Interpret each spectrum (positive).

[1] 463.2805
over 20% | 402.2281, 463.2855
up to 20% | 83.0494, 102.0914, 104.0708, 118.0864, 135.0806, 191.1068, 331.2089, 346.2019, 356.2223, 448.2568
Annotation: Small ions: 118.0864 C5H12NO2+, 104.0708 C4H10NO2+. No confident formula. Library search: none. Retention time: 309 s.

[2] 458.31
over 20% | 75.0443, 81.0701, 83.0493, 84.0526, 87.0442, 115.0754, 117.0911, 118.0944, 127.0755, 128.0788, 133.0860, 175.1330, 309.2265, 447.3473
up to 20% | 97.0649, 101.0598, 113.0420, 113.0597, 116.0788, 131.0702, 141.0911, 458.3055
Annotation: Small ions: 87.0442 C4H7O2+, 81.0701 C6H9+, 75.0443 C3H7O2+. No confident formula. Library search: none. Retention time: 311 s.

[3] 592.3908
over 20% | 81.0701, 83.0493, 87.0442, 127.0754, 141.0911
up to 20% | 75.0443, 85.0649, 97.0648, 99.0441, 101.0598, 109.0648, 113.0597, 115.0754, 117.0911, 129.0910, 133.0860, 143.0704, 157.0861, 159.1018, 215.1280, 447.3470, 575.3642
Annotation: Small ions: 157.0861 C8H13O3+, 87.0442 C4H7O2+, 81.0701 C6H9+, 75.0443 C3H7O2+. No confident formula. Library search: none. Retention time: 313 s.

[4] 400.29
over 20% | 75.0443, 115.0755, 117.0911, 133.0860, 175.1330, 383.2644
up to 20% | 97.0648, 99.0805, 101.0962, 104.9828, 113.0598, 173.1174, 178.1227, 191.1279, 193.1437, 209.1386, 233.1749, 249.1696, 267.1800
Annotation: Small ions: 75.0443 C3H7O2+. No confident formula. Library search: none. Retention time: 316 s.

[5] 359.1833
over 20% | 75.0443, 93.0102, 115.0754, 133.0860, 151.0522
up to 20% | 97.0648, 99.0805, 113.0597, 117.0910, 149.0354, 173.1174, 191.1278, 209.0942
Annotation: Small ions: 75.0443 C3H7O2+. No confident formula. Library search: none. Retention time: 317 s.

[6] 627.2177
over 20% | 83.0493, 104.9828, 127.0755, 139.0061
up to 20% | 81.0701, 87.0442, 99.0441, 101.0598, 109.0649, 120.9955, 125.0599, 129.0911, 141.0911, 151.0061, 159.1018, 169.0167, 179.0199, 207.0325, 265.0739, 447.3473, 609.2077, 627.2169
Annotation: Small ions: 159.1018 C8H15O3+, 87.0442 C4H7O2+, 83.0493 C5H7O+, 81.0701 C6H9+. No confident formula. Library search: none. Retention time: 317 s.

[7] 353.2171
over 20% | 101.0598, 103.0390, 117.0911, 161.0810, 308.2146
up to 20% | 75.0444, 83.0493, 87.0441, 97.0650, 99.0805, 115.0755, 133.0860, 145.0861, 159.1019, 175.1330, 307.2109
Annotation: Small ions: 103.0390 C4H7O3+, 83.0493 C5H7O+, 75.0444 C3H7O2+. No confident formula. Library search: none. Retention time: 337 s.

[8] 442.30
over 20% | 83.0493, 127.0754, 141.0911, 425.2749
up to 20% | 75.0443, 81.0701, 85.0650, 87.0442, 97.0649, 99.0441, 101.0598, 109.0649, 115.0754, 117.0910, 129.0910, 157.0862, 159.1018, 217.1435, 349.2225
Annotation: Small ions: 157.0862 C8H13O3+, 87.0442 C4H7O2+, 83.0493 C5H7O+, 81.0701 C6H9+, 75.0443 C3H7O2+. No confident formula. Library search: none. Retention time: 338 s.

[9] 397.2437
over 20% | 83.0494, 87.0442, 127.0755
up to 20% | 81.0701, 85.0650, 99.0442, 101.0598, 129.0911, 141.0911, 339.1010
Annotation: Small ions: 87.0442 C4H7O2+, 85.0650 C5H9O+, 83.0494 C5H7O+, 81.0701 C6H9+. No confident formula. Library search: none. Retention time: 345 s.

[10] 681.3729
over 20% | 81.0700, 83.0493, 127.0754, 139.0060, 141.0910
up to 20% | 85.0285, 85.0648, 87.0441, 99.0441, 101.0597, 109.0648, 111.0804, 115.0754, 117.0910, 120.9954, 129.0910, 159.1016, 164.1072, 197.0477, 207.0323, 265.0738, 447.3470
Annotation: Small ions: 87.0441 C4H7O2+, 85.0285 C4H5O2+, 81.0700 C6H9+. No confident formula. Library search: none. Retention time: 360 s.

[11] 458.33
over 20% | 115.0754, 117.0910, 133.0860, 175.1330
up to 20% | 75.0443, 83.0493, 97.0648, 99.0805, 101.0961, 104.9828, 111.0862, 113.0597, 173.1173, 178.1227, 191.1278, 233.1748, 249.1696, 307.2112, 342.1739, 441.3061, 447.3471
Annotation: Small ions: 75.0443 C3H7O2+. No confident formula. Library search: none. Retention time: 364 s.

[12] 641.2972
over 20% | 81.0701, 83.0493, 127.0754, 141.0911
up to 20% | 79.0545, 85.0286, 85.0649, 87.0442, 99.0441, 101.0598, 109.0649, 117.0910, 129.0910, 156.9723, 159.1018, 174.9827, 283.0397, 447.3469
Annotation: Small ions: 87.0442 C4H7O2+, 85.0286 C4H5O2+, 81.0701 C6H9+. No confident formula. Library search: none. Retention time: 365 s.

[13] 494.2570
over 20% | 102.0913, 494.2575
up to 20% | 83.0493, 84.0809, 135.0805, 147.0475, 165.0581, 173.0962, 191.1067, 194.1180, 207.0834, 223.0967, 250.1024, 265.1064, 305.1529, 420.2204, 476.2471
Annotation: Small ions: 84.0809 C5H10N+. Often a marker: 84.0809 (lysine or pipecolate immonium); isomers are possible. No confident formula. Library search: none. Retention time: 367 s.

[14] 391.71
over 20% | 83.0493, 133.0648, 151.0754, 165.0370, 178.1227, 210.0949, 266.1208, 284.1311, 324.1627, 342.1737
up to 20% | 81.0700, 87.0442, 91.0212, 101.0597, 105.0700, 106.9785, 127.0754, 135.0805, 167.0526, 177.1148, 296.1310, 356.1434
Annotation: Small ions: 105.0700 C8H9+, 87.0442 C4H7O2+, 81.0700 C6H9+. No confident formula. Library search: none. Retention time: 382 s.

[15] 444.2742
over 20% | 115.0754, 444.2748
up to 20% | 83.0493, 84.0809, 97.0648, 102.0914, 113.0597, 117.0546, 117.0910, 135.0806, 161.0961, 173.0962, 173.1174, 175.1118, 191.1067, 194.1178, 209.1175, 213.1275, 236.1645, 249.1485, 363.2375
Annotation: Small ions: 117.0546 C5H9O3+, 84.0809 C5H10N+. Often a marker: 84.0809 (lysine or pipecolate immonium); isomers are possible. No confident formula. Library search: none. Retention time: 399 s.

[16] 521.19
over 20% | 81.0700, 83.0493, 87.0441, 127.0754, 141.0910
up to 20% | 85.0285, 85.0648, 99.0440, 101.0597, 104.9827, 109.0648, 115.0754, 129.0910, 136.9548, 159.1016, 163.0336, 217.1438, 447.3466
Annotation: Small ions: 87.0441 C4H7O2+, 81.0700 C6H9+. No confident formula. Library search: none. Retention time: 406 s.

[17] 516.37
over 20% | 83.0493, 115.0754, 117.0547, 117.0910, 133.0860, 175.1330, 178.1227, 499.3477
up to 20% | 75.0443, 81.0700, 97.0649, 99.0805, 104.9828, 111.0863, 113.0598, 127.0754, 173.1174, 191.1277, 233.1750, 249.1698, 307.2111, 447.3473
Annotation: Small ions: 117.0547 C5H9O3+, 81.0700 C6H9+, 75.0443 C3H7O2+. No confident formula. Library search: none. Retention time: 408 s.

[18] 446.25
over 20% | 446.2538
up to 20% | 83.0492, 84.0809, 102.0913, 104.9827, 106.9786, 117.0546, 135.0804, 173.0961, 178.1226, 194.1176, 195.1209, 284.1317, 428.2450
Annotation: Small ions: 117.0546 C5H9O3+, 84.0809 C5H10N+. Often a marker: 84.0809 (lysine or pipecolate immonium); isomers are possible. No confident formula. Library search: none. Retention time: 410 s.

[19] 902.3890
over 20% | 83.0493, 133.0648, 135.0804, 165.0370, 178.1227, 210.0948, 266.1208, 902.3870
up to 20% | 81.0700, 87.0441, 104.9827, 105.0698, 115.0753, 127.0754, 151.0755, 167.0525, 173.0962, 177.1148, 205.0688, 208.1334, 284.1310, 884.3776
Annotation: Small ions: 105.0698 C8H9+, 87.0441 C4H7O2+, 81.0700 C6H9+. No confident formula. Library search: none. Retention time: 430 s.

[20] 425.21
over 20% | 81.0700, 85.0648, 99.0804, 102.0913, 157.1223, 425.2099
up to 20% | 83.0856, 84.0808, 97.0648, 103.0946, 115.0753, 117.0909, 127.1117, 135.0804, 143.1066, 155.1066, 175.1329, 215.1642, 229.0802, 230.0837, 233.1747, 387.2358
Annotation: Small ions: 84.0808 C5H10N+, 83.0856 C6H11+, 81.0700 C6H9+. No confident formula. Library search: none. Retention time: 442 s.

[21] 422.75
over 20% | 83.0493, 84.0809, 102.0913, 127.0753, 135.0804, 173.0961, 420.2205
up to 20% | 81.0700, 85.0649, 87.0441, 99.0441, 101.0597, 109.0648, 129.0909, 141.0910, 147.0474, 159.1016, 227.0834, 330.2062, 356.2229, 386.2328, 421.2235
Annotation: Small ions: 87.0441 C4H7O2+, 84.0809 C5H10N+, 81.0700 C6H9+. Often a marker: 84.0809 (lysine or pipecolate immonium); isomers are possible. No confident formula. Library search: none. Retention time: 443 s.

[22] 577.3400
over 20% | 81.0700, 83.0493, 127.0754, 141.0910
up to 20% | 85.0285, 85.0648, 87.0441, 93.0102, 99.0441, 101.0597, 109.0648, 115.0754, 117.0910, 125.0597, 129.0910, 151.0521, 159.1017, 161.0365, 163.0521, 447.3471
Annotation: Small ions: 87.0441 C4H7O2+, 81.0700 C6H9+. No confident formula. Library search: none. Retention time: 444 s.

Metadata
Source given for the study: environmental samples
Instrument: Q Exactive
Preparation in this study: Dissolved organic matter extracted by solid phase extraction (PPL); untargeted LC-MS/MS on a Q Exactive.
Setting: coral reef incubation experiment
Extract: solid phase extraction PPL
Material: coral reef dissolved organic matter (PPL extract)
Data set: Coral reef DOM - REACTOME Hawaii 2017
Repository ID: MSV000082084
